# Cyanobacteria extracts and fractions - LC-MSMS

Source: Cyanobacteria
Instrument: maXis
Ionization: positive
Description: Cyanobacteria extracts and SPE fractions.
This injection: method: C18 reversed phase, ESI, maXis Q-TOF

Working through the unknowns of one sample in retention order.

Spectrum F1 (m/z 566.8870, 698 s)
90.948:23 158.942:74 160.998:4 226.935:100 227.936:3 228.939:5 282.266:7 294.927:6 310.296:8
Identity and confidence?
Reads as inorganic or metal-containing ion. Confidence 0.80.

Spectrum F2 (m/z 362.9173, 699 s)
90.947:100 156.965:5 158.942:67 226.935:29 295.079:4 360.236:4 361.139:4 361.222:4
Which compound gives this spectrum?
Reads as inorganic or metal-containing ion. Confidence 0.80.

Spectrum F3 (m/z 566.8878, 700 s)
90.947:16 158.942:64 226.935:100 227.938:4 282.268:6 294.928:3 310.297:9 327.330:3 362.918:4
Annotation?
Reads as inorganic or metal-containing ion. Confidence 0.80.

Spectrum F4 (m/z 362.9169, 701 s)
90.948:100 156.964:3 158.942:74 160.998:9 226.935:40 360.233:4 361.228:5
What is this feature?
Reads as inorganic or metal-containing ion. Confidence 0.80.

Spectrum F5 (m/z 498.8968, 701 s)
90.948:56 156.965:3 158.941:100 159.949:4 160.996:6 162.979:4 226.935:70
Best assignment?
Reads as inorganic or metal-containing ion. Confidence 0.80.

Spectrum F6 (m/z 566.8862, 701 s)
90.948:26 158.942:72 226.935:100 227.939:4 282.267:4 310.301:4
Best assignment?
Reads as inorganic or metal-containing ion. Confidence 0.80.

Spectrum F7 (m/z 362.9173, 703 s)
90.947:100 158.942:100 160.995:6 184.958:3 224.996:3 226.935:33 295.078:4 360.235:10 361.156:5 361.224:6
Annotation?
Reads as inorganic or metal-containing ion. Confidence 0.80.

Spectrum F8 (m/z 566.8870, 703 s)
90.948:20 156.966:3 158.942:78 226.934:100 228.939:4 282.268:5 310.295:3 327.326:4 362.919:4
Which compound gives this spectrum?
Reads as inorganic or metal-containing ion. Confidence 0.80.

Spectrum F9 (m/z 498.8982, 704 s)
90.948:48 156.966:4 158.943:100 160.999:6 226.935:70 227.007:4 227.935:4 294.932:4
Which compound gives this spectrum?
Reads as inorganic or metal-containing ion. Confidence 0.80.

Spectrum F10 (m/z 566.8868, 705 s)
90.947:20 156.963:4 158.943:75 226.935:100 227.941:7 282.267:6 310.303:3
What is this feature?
Reads as inorganic or metal-containing ion. Confidence 0.80.

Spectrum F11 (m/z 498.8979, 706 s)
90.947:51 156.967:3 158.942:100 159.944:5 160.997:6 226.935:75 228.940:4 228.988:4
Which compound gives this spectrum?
Reads as inorganic or metal-containing ion. Confidence 0.80.

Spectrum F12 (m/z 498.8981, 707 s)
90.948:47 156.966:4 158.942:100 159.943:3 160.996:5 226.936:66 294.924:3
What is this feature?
Reads as inorganic or metal-containing ion. Confidence 0.80.

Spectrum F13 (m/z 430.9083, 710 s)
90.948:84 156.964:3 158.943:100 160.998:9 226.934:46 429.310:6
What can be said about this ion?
Reads as inorganic or metal-containing ion. Confidence 0.80.

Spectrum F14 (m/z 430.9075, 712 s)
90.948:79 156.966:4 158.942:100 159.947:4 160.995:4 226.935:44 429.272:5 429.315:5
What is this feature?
Reads as inorganic or metal-containing ion. Confidence 0.80.

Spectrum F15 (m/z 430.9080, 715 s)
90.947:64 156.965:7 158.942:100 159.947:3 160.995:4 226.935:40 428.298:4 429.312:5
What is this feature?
Reads as inorganic or metal-containing ion. Confidence 0.80.

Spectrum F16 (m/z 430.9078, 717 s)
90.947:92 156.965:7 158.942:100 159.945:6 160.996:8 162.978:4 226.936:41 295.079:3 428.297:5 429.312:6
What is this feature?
Reads as inorganic or metal-containing ion. Confidence 0.80.

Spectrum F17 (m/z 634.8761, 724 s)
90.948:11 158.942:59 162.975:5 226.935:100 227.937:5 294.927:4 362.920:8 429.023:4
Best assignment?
Reads as inorganic or metal-containing ion. Confidence 0.80.

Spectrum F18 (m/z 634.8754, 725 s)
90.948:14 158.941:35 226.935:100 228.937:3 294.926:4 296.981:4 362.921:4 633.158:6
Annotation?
Reads as inorganic or metal-containing ion. Confidence 0.80.

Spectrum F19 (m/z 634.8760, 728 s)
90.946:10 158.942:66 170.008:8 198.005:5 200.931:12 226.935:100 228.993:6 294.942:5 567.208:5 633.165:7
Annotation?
Reads as inorganic or metal-containing ion. Confidence 0.80.

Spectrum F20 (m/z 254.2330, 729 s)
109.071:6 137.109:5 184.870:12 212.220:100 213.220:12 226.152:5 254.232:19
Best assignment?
Neutral losses: C2H2O to 212.220. Small ions: 137.109 C8H13N2+.

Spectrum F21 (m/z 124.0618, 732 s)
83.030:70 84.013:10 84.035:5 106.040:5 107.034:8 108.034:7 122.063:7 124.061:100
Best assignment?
Ion formula probably C4H6N5+. May be an in-source fragment.

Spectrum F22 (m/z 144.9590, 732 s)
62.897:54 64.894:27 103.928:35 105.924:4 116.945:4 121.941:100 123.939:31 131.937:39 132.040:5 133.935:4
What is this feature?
Reads as inorganic or metal-containing ion. Confidence 0.80.

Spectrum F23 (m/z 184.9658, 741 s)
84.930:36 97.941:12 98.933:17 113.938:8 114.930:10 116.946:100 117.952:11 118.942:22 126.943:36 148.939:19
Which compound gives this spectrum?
Reads as inorganic or metal-containing ion. Confidence 0.80.

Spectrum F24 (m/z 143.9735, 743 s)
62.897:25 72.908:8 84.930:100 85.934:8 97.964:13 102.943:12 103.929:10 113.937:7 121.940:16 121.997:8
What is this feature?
Reads as inorganic or metal-containing ion. Confidence 0.80.

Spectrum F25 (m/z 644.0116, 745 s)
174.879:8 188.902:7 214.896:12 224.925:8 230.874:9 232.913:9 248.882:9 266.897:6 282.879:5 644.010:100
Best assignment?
Reads as inorganic or metal-containing ion. This scan alone may not settle the call. Confidence 0.78.

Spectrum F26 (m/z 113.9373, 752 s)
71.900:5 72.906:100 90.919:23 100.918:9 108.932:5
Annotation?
Reads as inorganic or metal-containing ion. Confidence 0.80.
